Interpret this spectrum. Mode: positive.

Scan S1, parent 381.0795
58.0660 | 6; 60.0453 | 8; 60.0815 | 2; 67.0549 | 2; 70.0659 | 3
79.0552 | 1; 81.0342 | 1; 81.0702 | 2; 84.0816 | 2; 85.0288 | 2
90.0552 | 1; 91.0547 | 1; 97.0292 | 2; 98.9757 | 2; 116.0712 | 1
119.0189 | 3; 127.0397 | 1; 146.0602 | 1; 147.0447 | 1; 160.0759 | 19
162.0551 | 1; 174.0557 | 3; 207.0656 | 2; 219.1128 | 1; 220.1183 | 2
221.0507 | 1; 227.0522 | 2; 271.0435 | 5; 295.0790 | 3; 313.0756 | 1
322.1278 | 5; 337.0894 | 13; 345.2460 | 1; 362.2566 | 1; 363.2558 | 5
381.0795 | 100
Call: Mass differences fit CO2 to 337.0894, C3H2O3 to 295.0790. Low-mass fragments fit 127.0397 C6H7O3+, 116.0712 C5H10NO2+, 91.0547 C7H7+, 90.0552 C3H8NO2+, 85.0288 C4H5O2+, 81.0702 C6H9+, 81.0342 C5H5O+, 70.0659 C4H8N+, 67.0549 C5H7+. Energy setting: 27.5.

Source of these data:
Species named by the depositors: Zanthoxylum armatum
Mass spectrometer: Q Exactive
Dataset: Reference metabolome of Zanthoxylum armatum, several tissues, redundant spectra removed
